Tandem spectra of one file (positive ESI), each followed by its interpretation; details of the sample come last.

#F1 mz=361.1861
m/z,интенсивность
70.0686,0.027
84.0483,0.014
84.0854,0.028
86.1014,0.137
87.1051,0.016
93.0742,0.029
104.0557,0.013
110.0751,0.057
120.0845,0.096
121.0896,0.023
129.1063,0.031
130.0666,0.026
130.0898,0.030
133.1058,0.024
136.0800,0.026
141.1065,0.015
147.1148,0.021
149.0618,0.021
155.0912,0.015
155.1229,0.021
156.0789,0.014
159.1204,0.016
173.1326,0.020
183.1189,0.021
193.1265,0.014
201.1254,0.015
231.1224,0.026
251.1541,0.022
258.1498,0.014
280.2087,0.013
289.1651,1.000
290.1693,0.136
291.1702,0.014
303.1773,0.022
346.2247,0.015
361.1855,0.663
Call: Best ion formula, uncertain: C13H25N6O6+. The call may need more than this one scan. Retention time: 220 s.
Structure candidates for C13H24N6O6 [M+H]+, most likely first: GER, NCC(=O)NC(CCC(=O)O)C(=O)NC(CCCN=C(N)N)C(=O)O: 0.30; none of these: 0.70

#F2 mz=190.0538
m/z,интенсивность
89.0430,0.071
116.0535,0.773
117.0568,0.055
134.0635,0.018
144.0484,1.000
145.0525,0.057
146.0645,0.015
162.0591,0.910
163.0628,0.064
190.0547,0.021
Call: Likely metal adduct ion. Retention time: 221 s.

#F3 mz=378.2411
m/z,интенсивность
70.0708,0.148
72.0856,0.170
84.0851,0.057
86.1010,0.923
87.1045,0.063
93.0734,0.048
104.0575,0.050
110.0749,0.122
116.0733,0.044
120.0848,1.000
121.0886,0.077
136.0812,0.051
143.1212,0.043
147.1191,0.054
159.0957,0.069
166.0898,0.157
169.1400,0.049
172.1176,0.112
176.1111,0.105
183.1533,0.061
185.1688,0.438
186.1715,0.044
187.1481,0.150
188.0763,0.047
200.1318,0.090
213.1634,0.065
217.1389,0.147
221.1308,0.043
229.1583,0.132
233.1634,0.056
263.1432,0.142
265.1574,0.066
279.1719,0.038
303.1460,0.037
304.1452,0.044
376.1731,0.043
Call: Best ion formula, uncertain: C20H32N3O4+. Much of the strong signal is not assigned to this ion. Retention time: 222 s.

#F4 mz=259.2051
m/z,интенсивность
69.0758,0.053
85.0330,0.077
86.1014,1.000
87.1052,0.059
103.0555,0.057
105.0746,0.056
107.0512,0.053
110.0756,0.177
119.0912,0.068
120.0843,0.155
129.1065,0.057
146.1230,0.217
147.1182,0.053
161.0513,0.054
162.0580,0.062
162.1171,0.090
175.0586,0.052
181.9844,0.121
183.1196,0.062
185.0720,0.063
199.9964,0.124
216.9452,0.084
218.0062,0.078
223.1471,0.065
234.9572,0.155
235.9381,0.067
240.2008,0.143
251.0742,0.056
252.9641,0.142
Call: Best ion formula, uncertain: C13H27N2O3+. A better scan would help confirm this. Much of the strong signal is not assigned to this ion. Retention time: 223 s.

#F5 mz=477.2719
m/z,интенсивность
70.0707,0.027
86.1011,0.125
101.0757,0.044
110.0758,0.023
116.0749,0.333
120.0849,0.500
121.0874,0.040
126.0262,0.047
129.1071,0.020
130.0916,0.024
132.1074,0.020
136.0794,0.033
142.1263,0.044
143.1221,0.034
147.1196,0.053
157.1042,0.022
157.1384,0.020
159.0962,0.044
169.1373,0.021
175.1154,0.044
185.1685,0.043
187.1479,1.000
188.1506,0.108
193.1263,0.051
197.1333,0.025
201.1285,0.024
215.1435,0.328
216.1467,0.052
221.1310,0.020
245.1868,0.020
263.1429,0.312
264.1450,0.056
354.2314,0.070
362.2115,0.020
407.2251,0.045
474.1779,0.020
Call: Ion C24H37N4O6+, likely [M+H]+ of C24H36N4O6; structure open. Retention time: 223 s.

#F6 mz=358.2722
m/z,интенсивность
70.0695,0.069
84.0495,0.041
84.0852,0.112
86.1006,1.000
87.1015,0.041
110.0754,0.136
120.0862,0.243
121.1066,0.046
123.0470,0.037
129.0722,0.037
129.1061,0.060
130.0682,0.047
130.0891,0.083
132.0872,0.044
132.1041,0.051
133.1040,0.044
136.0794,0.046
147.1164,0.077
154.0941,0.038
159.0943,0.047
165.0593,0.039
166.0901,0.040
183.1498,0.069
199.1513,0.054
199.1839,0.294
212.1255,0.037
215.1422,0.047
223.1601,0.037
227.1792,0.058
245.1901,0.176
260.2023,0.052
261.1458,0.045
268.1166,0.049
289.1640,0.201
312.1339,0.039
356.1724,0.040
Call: Best ion formula, uncertain: C18H36N3O4+. Much of the strong signal is not assigned to this ion. Retention time: 225 s.

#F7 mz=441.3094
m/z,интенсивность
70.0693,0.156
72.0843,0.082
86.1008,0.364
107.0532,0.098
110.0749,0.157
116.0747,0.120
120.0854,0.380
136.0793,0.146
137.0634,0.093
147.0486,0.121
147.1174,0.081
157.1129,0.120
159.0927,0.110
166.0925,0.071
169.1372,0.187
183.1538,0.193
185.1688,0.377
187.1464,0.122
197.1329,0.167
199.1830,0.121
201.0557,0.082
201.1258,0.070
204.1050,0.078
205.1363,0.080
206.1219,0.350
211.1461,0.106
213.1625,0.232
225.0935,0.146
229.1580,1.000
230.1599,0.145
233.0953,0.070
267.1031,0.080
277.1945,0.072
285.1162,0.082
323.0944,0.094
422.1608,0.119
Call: Best ion formula, uncertain: C22H41N4O5+. A better scan would help confirm this. Retention time: 225 s.

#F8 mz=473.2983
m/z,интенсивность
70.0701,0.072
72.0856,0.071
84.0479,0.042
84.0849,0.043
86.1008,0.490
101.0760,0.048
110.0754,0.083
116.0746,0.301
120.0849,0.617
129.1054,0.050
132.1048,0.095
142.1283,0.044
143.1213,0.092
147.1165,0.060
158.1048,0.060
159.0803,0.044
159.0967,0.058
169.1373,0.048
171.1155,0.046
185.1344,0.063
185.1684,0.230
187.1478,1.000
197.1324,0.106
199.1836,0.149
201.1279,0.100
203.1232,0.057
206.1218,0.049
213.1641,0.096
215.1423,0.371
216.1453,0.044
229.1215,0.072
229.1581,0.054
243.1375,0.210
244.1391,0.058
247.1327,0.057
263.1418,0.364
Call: Best ion formula, uncertain: C22H41N4O7+. A better scan would help confirm this. Much of the strong signal is not assigned to this ion. Retention time: 225 s.

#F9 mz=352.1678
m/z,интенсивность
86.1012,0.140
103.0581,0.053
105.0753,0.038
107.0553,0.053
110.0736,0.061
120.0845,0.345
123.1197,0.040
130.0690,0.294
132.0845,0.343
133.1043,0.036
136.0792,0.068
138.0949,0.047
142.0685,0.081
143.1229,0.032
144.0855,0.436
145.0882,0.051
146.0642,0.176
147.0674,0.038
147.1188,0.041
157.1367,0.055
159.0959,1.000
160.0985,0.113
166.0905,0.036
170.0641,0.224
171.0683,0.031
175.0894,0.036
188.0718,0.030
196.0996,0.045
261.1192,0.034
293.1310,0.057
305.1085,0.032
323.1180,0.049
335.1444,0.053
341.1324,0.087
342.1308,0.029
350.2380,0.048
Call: [M+H]+ of C20H21N3O3; probably Trp-Phe, NC(Cc1c[nH]c2ccccc12)C(=O)NC(Cc1ccccc1)C(=O)O or a near isomer. Much of the strong signal is not assigned to this ion. Retention time: 226 s.

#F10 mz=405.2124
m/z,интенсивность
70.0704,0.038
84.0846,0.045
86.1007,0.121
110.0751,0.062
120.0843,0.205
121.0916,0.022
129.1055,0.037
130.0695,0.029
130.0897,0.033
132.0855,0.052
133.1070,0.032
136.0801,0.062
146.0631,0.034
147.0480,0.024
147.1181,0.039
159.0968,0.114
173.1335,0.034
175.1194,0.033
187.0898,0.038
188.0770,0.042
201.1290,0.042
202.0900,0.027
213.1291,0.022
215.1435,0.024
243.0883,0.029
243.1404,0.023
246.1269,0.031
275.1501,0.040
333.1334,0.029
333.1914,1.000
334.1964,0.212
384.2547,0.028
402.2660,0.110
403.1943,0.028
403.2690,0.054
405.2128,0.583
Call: Ion C17H34NaO9+, likely [M+Na]+ of C17H34O9; structure open. Retention time: 228 s.
Structure candidates for C17H34O9 [M+Na]+, most likely first: CCOCCOCCOCCOCCOCCOCCOCCC(=O)O: 0.24; none of these: 0.76
Peak formulas, by exact mass: 405.2128: C17H34NaO9+ (precursor); 201.1290: C14H17O+

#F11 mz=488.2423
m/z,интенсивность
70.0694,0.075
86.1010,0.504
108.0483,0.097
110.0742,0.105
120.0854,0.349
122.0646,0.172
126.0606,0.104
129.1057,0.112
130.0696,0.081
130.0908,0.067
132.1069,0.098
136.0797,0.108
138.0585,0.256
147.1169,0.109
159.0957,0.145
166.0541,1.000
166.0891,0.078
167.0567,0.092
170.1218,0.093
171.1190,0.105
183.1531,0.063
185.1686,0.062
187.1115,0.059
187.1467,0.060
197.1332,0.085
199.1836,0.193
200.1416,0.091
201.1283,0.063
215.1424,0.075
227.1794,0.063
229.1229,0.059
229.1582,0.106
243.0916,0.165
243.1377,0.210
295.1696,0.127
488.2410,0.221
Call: Not annotated. Retention time: 228 s.

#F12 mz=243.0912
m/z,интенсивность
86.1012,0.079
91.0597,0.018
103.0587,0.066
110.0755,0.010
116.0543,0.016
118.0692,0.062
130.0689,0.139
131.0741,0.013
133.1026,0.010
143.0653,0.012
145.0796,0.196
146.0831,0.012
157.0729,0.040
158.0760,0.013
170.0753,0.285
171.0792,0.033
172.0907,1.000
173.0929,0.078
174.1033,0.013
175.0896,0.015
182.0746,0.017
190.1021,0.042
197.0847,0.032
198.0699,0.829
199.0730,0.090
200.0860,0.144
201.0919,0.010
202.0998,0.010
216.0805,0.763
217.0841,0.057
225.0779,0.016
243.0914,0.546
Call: Likely lumichrome, Cc1cc2nc3[nH]c(=O)[nH]c(=O)c3nc2cc1C (C12H10N4O2, [M+H]+). Much of the strong signal is not assigned to this ion. Retention time: 229 s.

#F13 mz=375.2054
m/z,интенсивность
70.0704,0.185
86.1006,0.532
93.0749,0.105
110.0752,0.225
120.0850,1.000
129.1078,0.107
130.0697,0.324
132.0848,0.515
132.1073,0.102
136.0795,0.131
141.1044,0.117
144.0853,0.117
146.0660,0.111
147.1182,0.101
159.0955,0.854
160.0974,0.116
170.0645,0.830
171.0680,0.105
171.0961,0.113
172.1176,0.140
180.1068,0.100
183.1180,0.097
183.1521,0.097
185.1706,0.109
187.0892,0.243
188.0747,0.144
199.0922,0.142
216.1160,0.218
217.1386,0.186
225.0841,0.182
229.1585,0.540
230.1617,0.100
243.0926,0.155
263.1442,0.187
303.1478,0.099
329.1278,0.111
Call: Ion formula C19H27N4O4+; adduct and structure open. A better scan would help confirm this. Much of the strong signal is not assigned to this ion. Retention time: 230 s.

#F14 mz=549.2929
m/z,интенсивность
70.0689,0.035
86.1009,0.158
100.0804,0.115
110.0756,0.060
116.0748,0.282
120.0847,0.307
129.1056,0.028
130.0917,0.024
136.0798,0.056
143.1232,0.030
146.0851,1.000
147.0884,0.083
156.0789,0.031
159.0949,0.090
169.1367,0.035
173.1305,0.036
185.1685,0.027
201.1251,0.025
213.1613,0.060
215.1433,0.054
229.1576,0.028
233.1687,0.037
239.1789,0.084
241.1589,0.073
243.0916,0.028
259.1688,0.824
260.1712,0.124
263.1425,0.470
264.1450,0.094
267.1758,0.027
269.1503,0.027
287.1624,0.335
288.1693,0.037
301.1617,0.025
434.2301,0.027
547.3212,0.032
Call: Best ion formula, uncertain: C27H41N4O8+. Retention time: 231 s.
Peak formulas, by exact mass: 287.1624: C13H23N2O5+; 215.1433: C15H19O+; 213.1613: C11H21N2O2+

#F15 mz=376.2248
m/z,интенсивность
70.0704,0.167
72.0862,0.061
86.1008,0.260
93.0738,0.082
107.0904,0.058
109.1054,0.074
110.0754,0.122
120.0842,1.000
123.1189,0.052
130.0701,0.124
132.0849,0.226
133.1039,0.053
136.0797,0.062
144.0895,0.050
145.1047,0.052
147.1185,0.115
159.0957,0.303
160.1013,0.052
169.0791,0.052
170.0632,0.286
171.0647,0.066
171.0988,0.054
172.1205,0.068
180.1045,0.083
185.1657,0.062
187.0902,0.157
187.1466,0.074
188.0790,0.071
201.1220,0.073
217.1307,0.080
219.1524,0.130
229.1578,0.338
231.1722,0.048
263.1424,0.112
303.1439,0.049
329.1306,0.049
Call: Best ion formula, uncertain: C20H30N3O4+. Much of the strong signal is not assigned to this ion. Retention time: 231 s.

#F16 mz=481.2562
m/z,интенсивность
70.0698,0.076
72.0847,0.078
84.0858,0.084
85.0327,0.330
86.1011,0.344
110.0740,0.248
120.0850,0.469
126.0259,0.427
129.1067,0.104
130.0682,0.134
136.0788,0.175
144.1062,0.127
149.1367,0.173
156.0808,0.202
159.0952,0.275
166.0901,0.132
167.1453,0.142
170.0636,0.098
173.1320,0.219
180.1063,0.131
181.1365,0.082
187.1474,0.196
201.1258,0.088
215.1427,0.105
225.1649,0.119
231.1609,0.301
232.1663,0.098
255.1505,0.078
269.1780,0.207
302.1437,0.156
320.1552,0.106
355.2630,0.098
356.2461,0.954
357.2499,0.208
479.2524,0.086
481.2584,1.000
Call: Best ion formula, uncertain: C21H41N2O8S+. A better scan would help confirm this. Retention time: 232 s.
Structure candidates for C21H40N2O8S [M+H]+, most likely first: C[N+](C)(C)CC(CC(=O)[O-])OC(=O)CCCCCCCCCCC(=O)NCCS(=O)(=O)O (in silico): 0.14; none of these: 0.86
Peak formulas, by exact mass: 356.2461: C19H34NO5+; 355.2630: C19H35N2O4+; 320.1552: C14H26NO5S+; 302.1437: C14H24NO4S+; 269.1780: C15H25O4+; 255.1505: C16H19N2O+; 231.1609: C12H23O4+; 225.1649: C17H21+; 215.1427: C15H19O+; 201.1258: C9H17N2O3+; 180.1063: C7H18NO2S+; 170.0636: C8H12NOS+; 167.1453: C11H19O+; 166.0901: C6H16NO2S+; 159.0952: C7H15N2S+; 156.0808: C11H10N+; 136.0788: C5H14NOS+; 130.0682: C6H12NS+; 120.0850: C5H14NS+

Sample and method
Species: Mus musculus
Acquired on: impact
Study design: Fecal metabolomics of mice infected with Trypanosoma cruzi (Chagas disease model) compared with uninfected mice. Feces were collected repeatedly from before infection up to 90 days post-infection.
Method: LC-MS C18 positive ESI, maXis Impact
Health: Chagas disease (infected)
Infection phase: post
Latitude and longitude as deposited: 32.84 N, 117.26 W
Treatment: Trypanosoma cruzi infection (CL+Luc)
Time: day 17 post-infection
Extract: 50% methanol
Material: feces
